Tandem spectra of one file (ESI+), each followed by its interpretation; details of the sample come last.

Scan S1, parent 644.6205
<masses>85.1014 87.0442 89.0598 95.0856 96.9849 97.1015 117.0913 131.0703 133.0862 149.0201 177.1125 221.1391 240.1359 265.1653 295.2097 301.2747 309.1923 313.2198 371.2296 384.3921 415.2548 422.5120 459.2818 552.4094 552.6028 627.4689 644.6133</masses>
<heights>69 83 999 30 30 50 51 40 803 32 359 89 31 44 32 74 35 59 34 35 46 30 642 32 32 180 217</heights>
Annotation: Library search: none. No confident formula. Low-mass fragments fit 117.0913 C6H13O2+, 97.1015 C7H13+, 89.0598 C4H9O2+, 87.0442 C4H7O2+, 85.1014 C6H13+. The spectrum may be mixed. Observed at 7.1 min. Energy setting: 35.

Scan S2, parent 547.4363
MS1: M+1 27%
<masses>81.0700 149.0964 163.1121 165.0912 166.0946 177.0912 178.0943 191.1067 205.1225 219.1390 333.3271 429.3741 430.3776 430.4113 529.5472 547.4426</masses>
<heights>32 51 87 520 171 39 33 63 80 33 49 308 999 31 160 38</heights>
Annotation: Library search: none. No confident formula. Low-mass fragments fit 165.0912 C10H13O2+, 163.1121 C11H15O+, 149.0964 C10H13O+. Observed at 7.2 min. Energy setting: 35.

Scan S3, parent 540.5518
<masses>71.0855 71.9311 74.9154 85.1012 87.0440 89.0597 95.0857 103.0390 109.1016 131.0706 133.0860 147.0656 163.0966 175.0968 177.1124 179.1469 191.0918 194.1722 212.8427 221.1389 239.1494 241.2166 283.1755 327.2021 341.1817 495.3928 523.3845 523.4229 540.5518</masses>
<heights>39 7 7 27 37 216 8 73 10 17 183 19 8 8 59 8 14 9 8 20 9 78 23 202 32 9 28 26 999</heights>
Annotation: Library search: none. No confident formula. Low-mass fragments fit 147.0656 C6H11O4+, 131.0706 C6H11O3+, 103.0390 C4H7O3+, 89.0597 C4H9O2+, 87.0440 C4H7O2+, 85.1012 C6H13+, 71.0855 C5H11+. The spectrum may be mixed. Observed at 7.1 min. Energy setting: 35.

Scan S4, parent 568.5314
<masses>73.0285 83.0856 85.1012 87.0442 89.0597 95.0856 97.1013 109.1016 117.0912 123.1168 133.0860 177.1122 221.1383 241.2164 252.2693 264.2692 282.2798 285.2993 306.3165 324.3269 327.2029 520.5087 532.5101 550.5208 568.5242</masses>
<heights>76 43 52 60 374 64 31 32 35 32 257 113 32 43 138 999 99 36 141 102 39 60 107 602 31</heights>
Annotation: Likely formula C35H69NO4 ([M+H]+, ion C35H70NO4+). Likely class: Sphingolipids. Confidence 0.98. The spectrum may be mixed. Observed at 7.1 min. Energy setting: 35.
Fragment ions: 73.0285 C3H5O2+ | 83.0856 C6H11+ | 85.1012 C6H13+ | 87.0442 C4H7O2+ | 95.0856 C7H11+ | 241.2164 C15H29O2+ | 252.2693 C17H34N+ | 264.2692 C18H34N+ | 282.2798 C18H36NO+ | 306.3165 C21H40N+ | 324.3269 C21H42NO+ | 520.5087 C34H66NO2+ loss of CH4O2 | 532.5101 C35H66NO2+ loss of 2 H2O | 550.5208 C35H68NO3+ loss of H2O | 568.5242 precursor

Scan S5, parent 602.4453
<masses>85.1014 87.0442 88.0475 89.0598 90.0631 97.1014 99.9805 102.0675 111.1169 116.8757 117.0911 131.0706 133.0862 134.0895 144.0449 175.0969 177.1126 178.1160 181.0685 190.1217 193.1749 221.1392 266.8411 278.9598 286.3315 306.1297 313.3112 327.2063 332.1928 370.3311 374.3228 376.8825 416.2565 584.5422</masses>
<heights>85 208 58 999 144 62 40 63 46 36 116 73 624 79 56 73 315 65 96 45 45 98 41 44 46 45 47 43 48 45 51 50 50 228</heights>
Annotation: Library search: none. No confident formula. Low-mass fragments fit 131.0706 C6H11O3+, 117.0911 C6H13O2+, 97.1014 C7H13+, 89.0598 C4H9O2+, 87.0442 C4H7O2+, 85.1014 C6H13+. The spectrum may be mixed. Observed at 7.1 min. Energy setting: 35.

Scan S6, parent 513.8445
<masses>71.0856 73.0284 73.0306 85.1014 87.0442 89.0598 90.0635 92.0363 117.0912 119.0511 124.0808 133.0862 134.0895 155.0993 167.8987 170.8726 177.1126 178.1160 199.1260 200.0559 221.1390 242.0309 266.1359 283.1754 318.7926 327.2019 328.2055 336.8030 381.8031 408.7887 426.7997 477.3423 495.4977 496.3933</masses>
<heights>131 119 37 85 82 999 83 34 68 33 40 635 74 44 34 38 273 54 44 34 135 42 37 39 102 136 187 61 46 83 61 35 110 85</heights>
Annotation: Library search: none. No confident formula. Low-mass fragments fit 117.0912 C6H13O2+, 89.0598 C4H9O2+, 87.0442 C4H7O2+, 85.1014 C6H13+, 73.0284 C3H5O2+, 71.0856 C5H11+. Observed at 7.1 min. Energy setting: 35.

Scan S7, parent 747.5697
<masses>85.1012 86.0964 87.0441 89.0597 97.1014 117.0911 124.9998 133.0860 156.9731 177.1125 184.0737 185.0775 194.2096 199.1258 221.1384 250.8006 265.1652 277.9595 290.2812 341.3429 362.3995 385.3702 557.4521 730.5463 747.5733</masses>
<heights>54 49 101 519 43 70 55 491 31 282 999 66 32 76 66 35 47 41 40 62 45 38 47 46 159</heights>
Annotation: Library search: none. No confident formula. Low-mass fragments fit 117.0911 C6H13O2+, 89.0597 C4H9O2+, 87.0441 C4H7O2+, 85.1012 C6H13+. The spectrum may be mixed. Observed at 7.1 min. Energy setting: 35.

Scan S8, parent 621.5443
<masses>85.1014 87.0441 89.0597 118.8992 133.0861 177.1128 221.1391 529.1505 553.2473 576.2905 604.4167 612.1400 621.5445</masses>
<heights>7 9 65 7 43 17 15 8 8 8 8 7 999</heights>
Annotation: Tentative composition C37H74NaO5+. Confidence 0.60. The spectrum may be mixed. Observed at 7.1 min. Energy setting: 35.
Fragment ions: 85.1014 C6H13+ | 87.0441 C4H7O2+ | 621.5445 precursor

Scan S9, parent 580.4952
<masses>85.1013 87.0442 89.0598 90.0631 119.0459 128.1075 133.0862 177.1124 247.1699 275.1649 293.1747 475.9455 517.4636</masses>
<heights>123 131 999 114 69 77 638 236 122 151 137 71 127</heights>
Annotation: Likely formula C35H62O5 ([M+NH4]+, ion C35H66NO5+). Confidence 0.88. Observed at 7.1 min. Energy setting: 35.
Fragment ions: 85.1013 C6H13+ | 87.0442 C4H7O2+ | 247.1699 C16H23O2+ | 275.1649 C17H23O3+ | 293.1747 C17H25O4+ | 517.4636 C34H61O3+ loss of CH5NO2

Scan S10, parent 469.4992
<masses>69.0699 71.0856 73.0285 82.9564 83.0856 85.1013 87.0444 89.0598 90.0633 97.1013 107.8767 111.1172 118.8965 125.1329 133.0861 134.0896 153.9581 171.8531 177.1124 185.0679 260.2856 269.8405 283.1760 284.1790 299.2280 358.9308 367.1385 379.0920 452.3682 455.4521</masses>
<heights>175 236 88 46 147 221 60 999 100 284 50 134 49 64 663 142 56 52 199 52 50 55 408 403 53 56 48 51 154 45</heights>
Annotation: Likely formula C31H64O2 ([M+H]+, ion C31H65O2+). Likely class: Fatty Acyls. This scan alone may not settle the call. Confidence 0.79. The spectrum may be mixed. Observed at 7.1 min. Energy setting: 35.
Fragment ions: 69.0699 C5H9+ | 71.0856 C5H11+ | 83.0856 C6H11+ | 85.1013 C6H13+ | 97.1013 C7H13+ | 111.1172 C8H15+ | 125.1329 C9H17+
Candidates for C31H64O2 [M+H]+, with the chance of each: hentriacontane-1,16-diol, CCCCCCCCCCCCCCCC(O)CCCCCCCCCCCCCCCO: 0.06 | OCCCCCCCCCCCCCCCCCCCCCCCCCCCCCCCO (in silico): 0.05 | other: 0.89

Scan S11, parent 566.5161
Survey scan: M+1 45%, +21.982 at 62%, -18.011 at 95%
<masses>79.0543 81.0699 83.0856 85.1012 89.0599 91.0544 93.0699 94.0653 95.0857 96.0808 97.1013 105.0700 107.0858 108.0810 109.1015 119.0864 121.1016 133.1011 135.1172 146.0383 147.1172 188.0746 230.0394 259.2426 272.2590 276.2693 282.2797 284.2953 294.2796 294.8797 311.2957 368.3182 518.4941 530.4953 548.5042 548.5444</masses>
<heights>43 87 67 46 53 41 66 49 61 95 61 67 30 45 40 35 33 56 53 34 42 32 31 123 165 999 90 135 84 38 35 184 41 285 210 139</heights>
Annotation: Likely formula C35H67NO4 ([M+H]+, ion C35H68NO4+). Confidence 0.98. Observed at 7.1 min. Energy setting: 35.
Fragment ions: 79.0543 C6H7+ | 81.0699 C6H9+ | 83.0856 C6H11+ | 85.1012 C6H13+ | 91.0544 C7H7+ | 93.0699 C7H9+ | 94.0653 C6H8N+ | 95.0857 C7H11+ | 96.0808 C6H10N+ | 97.1013 C7H13+ | 105.0700 C8H9+ | 108.0810 C7H10N+ | 135.1172 C10H15+ | 147.1172 C11H15+ | 259.2426 C19H31+ | 272.2590 C16H34NO2+ | 276.2693 C19H34N+ | 282.2797 C18H36NO+ | 284.2953 C18H38NO+ | 294.2796 C19H36NO+ | 518.4941 C34H64NO2+ loss of CH4O2 | 530.4953 C35H64NO2+ loss of 2 H2O | 548.5042 C35H66NO3+ loss of H2O

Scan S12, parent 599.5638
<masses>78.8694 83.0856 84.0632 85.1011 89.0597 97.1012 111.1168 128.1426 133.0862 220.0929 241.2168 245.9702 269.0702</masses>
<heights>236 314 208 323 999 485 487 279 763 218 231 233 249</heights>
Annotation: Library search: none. No confident formula. Low-mass fragments fit 111.1168 C8H15+, 97.1012 C7H13+, 89.0597 C4H9O2+, 85.1011 C6H13+, 83.0856 C6H11+. Observed at 7.2 min. Energy setting: 35.

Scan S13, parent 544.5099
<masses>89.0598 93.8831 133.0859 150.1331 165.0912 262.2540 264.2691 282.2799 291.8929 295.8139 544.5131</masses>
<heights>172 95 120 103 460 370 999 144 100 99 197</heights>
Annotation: Tentative composition C36H66NO2+. This scan alone may not settle the call. Confidence 0.84. Observed at 7.1 min. Energy setting: 35.
Fragment ions: 165.0912 C10H13O2+ | 262.2540 C18H32N+ | 264.2691 C18H34N+ | 282.2799 C18H36NO+ | 544.5131 precursor

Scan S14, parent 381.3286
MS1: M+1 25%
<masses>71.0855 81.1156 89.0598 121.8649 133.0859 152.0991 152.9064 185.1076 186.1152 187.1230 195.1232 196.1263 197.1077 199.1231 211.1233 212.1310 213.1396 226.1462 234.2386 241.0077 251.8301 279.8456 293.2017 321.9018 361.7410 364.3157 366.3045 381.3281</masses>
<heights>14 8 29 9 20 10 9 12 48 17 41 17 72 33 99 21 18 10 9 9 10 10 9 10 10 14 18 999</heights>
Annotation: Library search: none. No confident formula. Low-mass fragments fit 89.0598 C4H9O2+, 71.0855 C5H11+. Observed at 7.1 min. Energy setting: 35.

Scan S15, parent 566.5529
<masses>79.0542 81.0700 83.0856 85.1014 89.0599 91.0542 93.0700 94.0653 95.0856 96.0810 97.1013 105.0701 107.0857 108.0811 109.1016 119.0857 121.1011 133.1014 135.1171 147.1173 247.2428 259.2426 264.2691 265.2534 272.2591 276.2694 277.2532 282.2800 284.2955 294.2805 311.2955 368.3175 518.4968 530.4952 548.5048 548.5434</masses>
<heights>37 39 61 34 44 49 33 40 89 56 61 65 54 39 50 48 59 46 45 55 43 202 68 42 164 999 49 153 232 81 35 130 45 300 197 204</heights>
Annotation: A weak lead: Cer 36:1;O2, C36H71NO3, [M+H]+. Confidence 0.56. The spectrum may be mixed. Observed at 7.1 min. Energy setting: 35.
Fragment ions: 83.0856 C6H11+ | 91.0542 C7H7+ | 95.0856 C7H11+ | 96.0810 C6H10N+ | 97.1013 C7H13+ | 105.0701 C8H9+ | 107.0857 C8H11+ | 109.1016 C8H13+ | 119.0857 C9H11+ | 121.1011 C9H13+ | 135.1171 C10H15+ | 147.1173 C11H15+ | 247.2428 C18H31+ | 259.2426 C19H31+ | 264.2691 C18H34N+ | 265.2534 C18H33O+ | 272.2591 C16H34NO2+ | 276.2694 C19H34N+ | 277.2532 C19H33O+ | 282.2800 C18H36NO+ | 284.2955 C18H38NO+ | 294.2805 C19H36NO+ | 368.3175 C22H42NO3+ loss of C14H30

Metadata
Species: Homo sapiens
Mass spectrometer: Obitrap ID-X Tribrid
Study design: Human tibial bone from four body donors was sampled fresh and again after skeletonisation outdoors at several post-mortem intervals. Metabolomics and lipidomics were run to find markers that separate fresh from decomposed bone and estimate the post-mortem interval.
Run details: time: 219 days post-mortem; method: reversed-phase C18, positive ESI, lipidomics; decomposition stage: Skeletonised; clinical group: deceased body donor; material: tibial bone
Data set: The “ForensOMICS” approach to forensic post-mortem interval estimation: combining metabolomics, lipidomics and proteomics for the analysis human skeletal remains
